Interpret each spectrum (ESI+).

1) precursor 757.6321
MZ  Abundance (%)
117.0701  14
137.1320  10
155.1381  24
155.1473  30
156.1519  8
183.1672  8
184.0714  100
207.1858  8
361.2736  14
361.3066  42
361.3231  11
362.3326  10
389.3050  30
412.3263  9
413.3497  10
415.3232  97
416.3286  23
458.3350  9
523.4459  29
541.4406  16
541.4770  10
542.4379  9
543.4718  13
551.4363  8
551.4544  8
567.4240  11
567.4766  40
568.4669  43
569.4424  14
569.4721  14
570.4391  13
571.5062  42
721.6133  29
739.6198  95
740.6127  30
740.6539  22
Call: Precursor loses NH3 to 740.6127, H2O to 739.6198, 2 H2O to 721.6133. Retention 5.7 min. Energy setting: 20.

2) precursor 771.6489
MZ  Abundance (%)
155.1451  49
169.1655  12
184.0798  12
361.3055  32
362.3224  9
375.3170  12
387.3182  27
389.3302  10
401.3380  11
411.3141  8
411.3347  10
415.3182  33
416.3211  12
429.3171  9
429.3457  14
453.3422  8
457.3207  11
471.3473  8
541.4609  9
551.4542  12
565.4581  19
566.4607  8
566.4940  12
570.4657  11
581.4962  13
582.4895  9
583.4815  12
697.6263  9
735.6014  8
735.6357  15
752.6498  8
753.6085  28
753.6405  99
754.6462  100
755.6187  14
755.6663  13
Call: Precursor loses H2O to 753.6405, 2 H2O to 735.6357. Retention 5.7 min. Energy setting: 20.

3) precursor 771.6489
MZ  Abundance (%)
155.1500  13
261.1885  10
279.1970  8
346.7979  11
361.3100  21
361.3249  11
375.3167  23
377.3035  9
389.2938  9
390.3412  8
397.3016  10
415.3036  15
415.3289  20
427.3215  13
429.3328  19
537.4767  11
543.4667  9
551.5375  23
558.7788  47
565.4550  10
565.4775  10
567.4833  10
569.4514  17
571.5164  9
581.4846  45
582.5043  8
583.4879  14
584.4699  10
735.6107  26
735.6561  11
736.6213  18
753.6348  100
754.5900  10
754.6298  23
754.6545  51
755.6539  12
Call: Precursor loses NH3 to 754.6298, H2O to 753.6348. Retention 5.7 min. Energy setting: 20.

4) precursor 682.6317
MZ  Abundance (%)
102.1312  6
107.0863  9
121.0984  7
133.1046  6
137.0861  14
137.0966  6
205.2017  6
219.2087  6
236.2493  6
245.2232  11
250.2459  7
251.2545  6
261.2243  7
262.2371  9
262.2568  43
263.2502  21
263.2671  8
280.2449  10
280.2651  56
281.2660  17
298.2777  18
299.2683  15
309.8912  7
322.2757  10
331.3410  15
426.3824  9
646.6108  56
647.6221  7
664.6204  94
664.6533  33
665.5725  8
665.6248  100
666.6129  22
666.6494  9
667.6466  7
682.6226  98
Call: Precursor loses H2O to 664.6204, 2 H2O to 646.6108. Fragments with one fitting formula: 107.0863 C8H11+. Retention 5.7 min. Energy setting: 20.

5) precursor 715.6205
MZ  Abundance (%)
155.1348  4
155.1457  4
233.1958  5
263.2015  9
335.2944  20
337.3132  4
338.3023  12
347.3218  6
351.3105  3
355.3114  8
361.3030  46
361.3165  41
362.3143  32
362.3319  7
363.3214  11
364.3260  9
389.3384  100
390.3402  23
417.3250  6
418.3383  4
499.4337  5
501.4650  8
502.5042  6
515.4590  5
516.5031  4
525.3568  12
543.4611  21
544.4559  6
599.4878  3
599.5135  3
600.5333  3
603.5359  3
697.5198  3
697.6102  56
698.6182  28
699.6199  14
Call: Candidate ion formulas, none certain: C41H83N2O7+ (score 0.33, explains 93%). Precursor loses H2O to 697.6102. Retention 5.7 min. Energy setting: 20.

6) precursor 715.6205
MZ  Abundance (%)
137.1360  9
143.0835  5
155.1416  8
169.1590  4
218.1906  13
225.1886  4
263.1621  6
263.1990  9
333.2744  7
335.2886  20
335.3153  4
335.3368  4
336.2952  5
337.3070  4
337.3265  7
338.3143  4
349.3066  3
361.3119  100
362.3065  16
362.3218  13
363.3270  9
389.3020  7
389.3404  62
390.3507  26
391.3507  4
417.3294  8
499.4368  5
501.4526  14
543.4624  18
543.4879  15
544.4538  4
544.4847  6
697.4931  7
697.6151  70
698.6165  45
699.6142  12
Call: Candidate ion formulas, none certain: C41H83N2O7+ (score 0.11, explains 90%). Precursor loses H2O to 697.6151. Retention 5.7 min. Energy setting: 20.

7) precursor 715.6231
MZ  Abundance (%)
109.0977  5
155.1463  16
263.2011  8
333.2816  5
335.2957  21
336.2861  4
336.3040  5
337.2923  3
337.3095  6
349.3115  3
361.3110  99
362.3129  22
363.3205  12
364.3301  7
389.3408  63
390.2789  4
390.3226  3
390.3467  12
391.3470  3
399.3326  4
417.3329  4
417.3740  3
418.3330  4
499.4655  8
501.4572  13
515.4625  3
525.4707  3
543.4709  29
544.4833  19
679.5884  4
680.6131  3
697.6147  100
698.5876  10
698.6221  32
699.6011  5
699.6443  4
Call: Candidate ion formulas, none certain: C41H83N2O7+ (score 0.09, explains 93%). Precursor loses H2O to 697.6147. Retention 5.8 min. Energy setting: 20.

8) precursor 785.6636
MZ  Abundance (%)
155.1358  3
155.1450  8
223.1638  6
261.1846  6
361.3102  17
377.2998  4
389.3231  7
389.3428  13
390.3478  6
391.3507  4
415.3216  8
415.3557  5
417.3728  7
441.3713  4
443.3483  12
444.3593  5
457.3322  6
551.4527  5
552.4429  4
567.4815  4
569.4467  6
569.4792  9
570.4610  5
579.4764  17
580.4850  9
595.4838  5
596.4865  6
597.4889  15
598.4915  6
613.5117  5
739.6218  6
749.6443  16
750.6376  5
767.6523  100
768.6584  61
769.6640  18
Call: Precursor loses H2O to 767.6523, 2 H2O to 749.6443. Retention 5.8 min. Energy setting: 20.

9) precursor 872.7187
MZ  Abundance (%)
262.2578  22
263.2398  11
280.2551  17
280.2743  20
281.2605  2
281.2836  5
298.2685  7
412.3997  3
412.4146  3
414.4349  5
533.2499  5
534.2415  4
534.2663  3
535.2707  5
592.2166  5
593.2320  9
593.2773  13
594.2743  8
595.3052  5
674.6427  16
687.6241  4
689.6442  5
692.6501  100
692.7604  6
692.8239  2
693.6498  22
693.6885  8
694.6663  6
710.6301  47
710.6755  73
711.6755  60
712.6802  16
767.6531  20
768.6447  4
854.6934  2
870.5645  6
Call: Likely formula C50H97NO10 ([M+H]+, ion C50H98NO10+). Retention 5.8 min. Energy setting: 20.
Assigned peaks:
  m/z 263.2398 C18H31O+
  m/z 281.2836 C19H37O+
  m/z 414.4349 C26H56NO2+
  m/z 674.6427 C44H84NO3+
  m/z 689.6442 C45H85O4+
  m/z 692.6501 C44H86NO4+
  m/z 693.6498 C48H85O2+
  m/z 693.6885 C49H89O+
  m/z 694.6663 C44H88NO4+
  m/z 710.6301 C43H84NO6+
  m/z 710.6755 C48H88NO2+
  m/z 768.6447 C49H86NO5+

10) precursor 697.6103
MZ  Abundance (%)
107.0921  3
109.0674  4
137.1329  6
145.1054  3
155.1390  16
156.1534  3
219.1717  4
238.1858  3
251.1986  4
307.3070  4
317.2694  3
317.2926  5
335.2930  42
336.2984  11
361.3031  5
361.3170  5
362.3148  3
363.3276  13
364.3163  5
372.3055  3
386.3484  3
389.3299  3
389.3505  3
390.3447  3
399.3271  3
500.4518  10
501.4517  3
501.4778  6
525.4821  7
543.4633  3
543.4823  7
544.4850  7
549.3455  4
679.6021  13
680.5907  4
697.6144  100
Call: Precursor loses H2O to 679.6021. Retention 5.8 min. Energy setting: 20.

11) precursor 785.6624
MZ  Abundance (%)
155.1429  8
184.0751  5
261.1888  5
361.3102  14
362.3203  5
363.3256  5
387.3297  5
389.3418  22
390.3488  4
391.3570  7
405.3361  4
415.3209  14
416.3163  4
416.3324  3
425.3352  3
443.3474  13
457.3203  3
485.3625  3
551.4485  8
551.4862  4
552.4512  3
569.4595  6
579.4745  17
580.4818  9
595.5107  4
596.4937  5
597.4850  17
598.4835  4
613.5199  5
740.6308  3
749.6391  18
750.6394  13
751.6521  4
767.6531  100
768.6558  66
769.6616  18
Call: Precursor loses H2O to 767.6531, 2 H2O to 749.6391. Retention 5.8 min. Energy setting: 20.

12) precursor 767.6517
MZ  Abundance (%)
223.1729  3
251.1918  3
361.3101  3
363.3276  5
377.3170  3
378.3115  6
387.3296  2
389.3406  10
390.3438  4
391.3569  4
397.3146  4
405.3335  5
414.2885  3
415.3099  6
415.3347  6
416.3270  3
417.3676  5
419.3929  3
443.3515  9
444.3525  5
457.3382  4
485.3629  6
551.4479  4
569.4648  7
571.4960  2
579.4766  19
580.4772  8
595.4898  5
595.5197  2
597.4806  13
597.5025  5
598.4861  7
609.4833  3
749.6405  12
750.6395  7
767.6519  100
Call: Precursor loses H2O to 749.6405. Retention 5.8 min. Energy setting: 20.

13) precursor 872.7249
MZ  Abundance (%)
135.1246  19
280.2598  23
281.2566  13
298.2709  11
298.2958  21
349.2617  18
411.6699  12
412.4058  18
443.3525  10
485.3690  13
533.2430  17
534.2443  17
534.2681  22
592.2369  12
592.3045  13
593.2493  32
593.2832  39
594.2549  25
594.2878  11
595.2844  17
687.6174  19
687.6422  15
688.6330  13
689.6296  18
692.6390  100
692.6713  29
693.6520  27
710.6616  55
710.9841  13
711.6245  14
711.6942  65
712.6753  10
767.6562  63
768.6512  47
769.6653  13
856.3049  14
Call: Probably HexCer 44:1;O4, C50H97NO10, as [M+H]+. This scan alone may not settle the call. Retention 5.8 min. Energy setting: 20.
Assigned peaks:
  m/z 298.2709 C18H36NO2+
  m/z 443.3525 C29H47O3+
  m/z 687.6174 C41H83O7+
  m/z 687.6422 C42H87O6+
  m/z 689.6296 C41H85O7+
  m/z 692.6390 C47H82NO2+
  m/z 692.6713 C48H86NO+
  m/z 693.6520 C48H85O2+
  m/z 710.6616 C44H88NO5+
  m/z 711.6245 C47H83O4+
  m/z 712.6753 C44H90NO5+
  m/z 768.6512 C49H86NO5+

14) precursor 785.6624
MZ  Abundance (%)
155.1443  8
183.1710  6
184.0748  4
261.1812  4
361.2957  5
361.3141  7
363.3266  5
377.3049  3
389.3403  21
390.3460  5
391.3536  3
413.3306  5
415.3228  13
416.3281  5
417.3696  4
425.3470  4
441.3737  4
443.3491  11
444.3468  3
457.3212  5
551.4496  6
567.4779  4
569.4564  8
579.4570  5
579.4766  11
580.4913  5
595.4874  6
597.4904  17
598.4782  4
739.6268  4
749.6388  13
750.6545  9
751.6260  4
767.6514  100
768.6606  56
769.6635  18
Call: Precursor loses H2O to 767.6514, 2 H2O to 749.6388. Retention 5.8 min. Energy setting: 20.

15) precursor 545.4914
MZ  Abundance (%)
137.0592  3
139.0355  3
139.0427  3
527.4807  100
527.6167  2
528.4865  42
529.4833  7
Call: Tentative composition C36H65O3+. Another ion of the same compound would help confirm this. Retention 5.8 min. Energy setting: 20.
Assigned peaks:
  m/z 527.4807 C36H63O2+ (loss of H2O)

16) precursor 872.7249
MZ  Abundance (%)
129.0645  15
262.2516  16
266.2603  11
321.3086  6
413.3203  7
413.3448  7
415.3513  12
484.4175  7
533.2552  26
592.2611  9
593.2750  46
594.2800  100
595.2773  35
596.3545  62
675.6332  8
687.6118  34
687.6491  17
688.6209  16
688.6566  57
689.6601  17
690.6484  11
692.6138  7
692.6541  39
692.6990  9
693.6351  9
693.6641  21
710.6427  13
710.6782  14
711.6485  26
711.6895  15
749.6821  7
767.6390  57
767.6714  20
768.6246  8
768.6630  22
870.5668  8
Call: The ion is C50H98NO10+. This scan alone may not settle the call. Retention 5.8 min. Energy setting: 20.
Assigned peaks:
  m/z 262.2516 C18H32N+
  m/z 413.3203 C31H41+
  m/z 413.3448 C28H45O2+
  m/z 675.6332 C44H83O4+
  m/z 687.6118 C41H83O7+
  m/z 687.6491 C42H87O6+
  m/z 688.6566 C45H86NO3+
  m/z 690.6484 C48H84NO+
  m/z 692.6138 C43H82NO5+
  m/z 692.6541 C44H86NO4+
  m/z 693.6351 C44H85O5+
  m/z 710.6427 C47H84NO3+
  m/z 710.6782 C48H88NO2+
  m/z 711.6485 C44H87O6+
  m/z 711.6895 C45H91O5+
  m/z 767.6390 C46H87O8+
  m/z 767.6714 C47H91O7+
  m/z 768.6630 C46H90NO7+

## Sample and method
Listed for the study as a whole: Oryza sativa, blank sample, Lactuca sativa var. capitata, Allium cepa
MS platform: Waters Xevo G2 Q-Tof
Sample metadata: organism: Houttuynia cordata; tissue: shoot system
Title: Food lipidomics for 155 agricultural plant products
